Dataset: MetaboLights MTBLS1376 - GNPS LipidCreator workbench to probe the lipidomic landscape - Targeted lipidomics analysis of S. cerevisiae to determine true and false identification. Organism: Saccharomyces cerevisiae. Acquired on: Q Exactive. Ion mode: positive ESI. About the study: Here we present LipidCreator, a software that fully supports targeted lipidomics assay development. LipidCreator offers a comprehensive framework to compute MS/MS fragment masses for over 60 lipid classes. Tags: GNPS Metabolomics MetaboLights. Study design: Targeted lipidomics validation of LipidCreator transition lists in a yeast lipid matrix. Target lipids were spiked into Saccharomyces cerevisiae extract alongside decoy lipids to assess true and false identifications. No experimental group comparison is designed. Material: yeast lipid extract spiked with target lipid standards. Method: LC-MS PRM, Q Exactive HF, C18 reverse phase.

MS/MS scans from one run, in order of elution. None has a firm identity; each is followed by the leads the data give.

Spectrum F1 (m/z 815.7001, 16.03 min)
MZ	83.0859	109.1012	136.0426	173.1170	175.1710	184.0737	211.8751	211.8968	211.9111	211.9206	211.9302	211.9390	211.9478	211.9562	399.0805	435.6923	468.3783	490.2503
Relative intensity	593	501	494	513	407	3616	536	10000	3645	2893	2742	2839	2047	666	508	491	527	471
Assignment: Ion formula C47H96N2O6P+; adduct and structure open. Much of the strong signal is not assigned to this ion.

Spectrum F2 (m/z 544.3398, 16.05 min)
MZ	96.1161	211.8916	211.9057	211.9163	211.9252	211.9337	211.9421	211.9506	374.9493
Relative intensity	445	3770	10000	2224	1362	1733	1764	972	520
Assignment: Ion formula probably C28H51NO7P+. This scan alone may not settle the call. Much of the strong signal is not assigned to this ion.

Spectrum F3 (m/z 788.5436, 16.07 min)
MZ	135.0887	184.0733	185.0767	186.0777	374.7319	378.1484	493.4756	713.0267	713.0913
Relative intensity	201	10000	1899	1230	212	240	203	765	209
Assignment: Probably PS 36:2, C42H78NO10P, as [M+H]+.
Assigned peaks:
- 184.0733 = C5H15NO4P+

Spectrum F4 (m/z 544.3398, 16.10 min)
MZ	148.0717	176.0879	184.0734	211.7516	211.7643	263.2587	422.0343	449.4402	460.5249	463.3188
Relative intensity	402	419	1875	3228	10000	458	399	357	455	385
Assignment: Ion formula probably C28H51NO7P+. This scan alone may not settle the call. Much of the strong signal is not assigned to this ion.

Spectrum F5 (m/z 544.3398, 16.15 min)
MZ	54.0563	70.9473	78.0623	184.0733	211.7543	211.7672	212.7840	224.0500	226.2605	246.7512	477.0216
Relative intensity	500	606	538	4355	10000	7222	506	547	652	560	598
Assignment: Ion formula probably C28H51NO7P+. Much of the strong signal is not assigned to this ion.

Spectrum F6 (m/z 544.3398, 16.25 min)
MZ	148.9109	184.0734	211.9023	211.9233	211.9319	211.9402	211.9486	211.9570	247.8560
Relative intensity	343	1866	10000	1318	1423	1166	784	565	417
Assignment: Ion formula probably C28H51NO7P+. Much of the strong signal is not assigned to this ion.

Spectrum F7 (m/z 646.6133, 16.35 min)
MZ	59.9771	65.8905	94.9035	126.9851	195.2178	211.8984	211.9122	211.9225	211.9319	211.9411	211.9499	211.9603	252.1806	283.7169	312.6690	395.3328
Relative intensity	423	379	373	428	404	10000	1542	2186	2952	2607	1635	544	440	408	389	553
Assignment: Likely inorganic or metal-containing ion.

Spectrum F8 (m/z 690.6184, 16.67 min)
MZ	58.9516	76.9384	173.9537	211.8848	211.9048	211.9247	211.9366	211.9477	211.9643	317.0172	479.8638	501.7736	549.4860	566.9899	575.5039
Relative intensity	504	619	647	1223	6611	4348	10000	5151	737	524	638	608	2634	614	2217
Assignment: Likely inorganic or metal-containing ion.

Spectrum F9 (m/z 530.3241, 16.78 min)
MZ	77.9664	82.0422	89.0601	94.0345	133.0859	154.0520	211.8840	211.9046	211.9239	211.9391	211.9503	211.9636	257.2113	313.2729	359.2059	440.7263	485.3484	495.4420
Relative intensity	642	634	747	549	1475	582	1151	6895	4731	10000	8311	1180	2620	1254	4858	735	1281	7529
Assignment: Fragments with one fitting formula: 133.0859 C6H13O3+, 89.0601 C4H9O2+.

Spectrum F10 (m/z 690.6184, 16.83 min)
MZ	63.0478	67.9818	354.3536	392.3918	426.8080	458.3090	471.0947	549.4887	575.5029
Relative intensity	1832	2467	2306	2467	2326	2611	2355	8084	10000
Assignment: Likely inorganic or metal-containing ion. This scan alone may not settle the call.

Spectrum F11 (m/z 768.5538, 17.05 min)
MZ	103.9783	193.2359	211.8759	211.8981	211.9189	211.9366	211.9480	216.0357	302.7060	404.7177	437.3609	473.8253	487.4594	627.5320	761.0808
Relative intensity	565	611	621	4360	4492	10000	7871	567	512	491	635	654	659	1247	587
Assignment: Ion formula probably C43H79NO8P+. This scan alone may not settle the call. Much of the strong signal is not assigned to this ion.

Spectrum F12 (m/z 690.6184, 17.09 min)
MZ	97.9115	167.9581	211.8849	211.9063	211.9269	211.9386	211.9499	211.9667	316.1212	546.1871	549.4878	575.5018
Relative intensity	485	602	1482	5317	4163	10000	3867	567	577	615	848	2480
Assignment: Likely inorganic or metal-containing ion. This scan alone may not settle the call.

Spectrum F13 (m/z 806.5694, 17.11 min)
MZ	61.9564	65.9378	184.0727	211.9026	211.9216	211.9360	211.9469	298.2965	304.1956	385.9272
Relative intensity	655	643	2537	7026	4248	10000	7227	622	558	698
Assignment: Ion formula probably C46H81NO8P+. Much of the strong signal is not assigned to this ion.

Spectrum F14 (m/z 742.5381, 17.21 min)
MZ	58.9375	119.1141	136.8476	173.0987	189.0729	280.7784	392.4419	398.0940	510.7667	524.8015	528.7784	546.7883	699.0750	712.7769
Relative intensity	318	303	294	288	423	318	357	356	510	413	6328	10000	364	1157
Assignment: Ion formula probably C41H77NO8P+. This spectrum alone may not be enough to confirm it. Much of the strong signal is not assigned to this ion.

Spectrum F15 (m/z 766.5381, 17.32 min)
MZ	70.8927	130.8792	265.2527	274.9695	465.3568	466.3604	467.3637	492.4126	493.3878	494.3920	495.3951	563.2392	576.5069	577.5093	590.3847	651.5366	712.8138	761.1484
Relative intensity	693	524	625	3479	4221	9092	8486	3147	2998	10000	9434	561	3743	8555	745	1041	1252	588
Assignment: Ion formula probably C43H77NO8P+.
